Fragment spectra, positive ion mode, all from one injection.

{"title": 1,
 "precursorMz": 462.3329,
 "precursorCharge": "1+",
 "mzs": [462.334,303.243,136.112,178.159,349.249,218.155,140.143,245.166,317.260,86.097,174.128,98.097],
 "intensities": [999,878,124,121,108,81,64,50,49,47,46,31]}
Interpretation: Ranked ion formulas (unconfirmed): C26H44N3O4+ 0.76. Top candidate: [M+H]+ of C26H43N3O4. If C26H44N3O4+: main product ions: 349.249 C20H33N2O3+, 317.260 C20H33N2O+, 303.243 C19H31N2O+, 245.166 C15H21N2O+, 218.155 C14H20NO+, 178.159 C12H20N+, 174.128 C12H16N+, 140.143 C9H18N+, 136.112 C9H14N+, 86.097 C5H12N+. tR 222 s.

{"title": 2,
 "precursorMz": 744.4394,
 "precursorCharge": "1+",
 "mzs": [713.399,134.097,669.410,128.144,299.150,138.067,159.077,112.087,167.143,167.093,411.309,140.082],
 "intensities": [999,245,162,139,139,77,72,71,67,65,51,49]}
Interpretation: Mass differences fit CH5N to 713.399, C2H5NO2 to 669.410. Small ions: 134.097 C9H12N+, 128.144 C8H18N+. tR 202 s.

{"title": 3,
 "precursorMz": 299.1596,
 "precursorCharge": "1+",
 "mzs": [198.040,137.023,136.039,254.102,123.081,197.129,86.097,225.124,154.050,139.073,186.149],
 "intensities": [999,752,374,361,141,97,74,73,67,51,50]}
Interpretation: Mass differences fit C2H7N to 254.102. Ranked ion formulas (unconfirmed): C14H23N2O5+ 0.75. Top candidate: [M+H]+ of C14H22N2O5. If C14H23N2O5+: assigned ions: 254.102 C12H16NO5+, 225.124 C11H17N2O3+, 198.040 C8H8NO5+, 197.129 C10H17N2O2+, 186.149 C10H20NO2+, 154.050 C7H8NO3+, 137.023 C7H5O3+, 136.039 C7H6NO2+, 123.081 C8H11O+, 86.097 C5H12N+. tR 212 s.

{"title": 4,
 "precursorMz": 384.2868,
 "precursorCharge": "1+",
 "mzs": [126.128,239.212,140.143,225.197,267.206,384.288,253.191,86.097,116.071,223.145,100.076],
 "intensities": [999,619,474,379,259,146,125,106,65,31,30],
 "label": ["C8H16N+","C14H27N2O+","C9H18N+","C13H25N2O+","C15H27N2O2+","C20H38N3O4+ precursor","C14H25N2O2+","C5H12N+","C5H10NO2+","",""]}
Interpretation: C20H38N3O4+; most likely C20H37N3O4 as [M+H]+. No structure assigned. (p = 0.76). tR 203 s.

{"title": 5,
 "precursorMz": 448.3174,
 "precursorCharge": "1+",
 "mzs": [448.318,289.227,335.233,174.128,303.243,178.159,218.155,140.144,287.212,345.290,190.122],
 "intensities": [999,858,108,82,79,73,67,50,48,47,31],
 "label": ["C25H42N3O4+ precursor","C18H29N2O+","C19H31N2O3+","C12H16N+","C19H31N2O+","C12H20N+","C14H20NO+","C9H18N+","C18H27N2O+","C22H37N2O+",""]}
Interpretation: Ion formula probably C25H42N3O4+. A better scan would help confirm this. (p = 0.64). tR 221 s.

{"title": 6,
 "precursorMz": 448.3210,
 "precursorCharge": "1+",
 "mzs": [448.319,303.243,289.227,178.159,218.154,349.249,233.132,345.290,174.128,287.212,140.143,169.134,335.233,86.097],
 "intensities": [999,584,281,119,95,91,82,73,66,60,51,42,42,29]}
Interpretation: Small ions: 174.128 C12H16N+, 169.134 C9H17N2O+, 140.143 C9H18N+, 86.097 C5H12N+. tR 219 s.

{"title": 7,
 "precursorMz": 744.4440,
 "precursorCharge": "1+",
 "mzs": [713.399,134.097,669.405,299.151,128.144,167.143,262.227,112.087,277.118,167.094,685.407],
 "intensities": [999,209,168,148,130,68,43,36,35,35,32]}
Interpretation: Small ions: 134.097 C9H12N+, 128.144 C8H18N+. tR 203 s.

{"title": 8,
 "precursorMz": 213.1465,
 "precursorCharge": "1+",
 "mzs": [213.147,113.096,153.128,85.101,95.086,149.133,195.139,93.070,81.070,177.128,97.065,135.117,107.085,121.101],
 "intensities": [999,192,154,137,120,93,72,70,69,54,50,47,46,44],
 "label": ["C10H22NaO3+ precursor","C7H13O+","C10H17O+ loss of H5NaO2","C6H13+","C7H11+","","","C7H9+","C6H9+","","C6H9O+","C10H15+ loss of H7NaO3","C8H11+","C9H13+ loss of CH9NaO3"]}
Interpretation: C10H22NaO3+; most likely C10H22O3 as [M+Na]+. No structure assigned. This ion alone may not settle the call. (p = 0.85). tR 223 s.

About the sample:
Sample origin: Amycolatopsis
Acquired on: Q-Exactive
Study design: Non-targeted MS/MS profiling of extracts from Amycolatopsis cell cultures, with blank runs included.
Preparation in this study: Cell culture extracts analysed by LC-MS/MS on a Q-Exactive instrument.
Method: Q-Exactive LC-MS/MS
Material: cell culture extract
Data set: Amycolatopsis Extracts
Tags: Amycolatopsis, LC-MS/MS, extracts
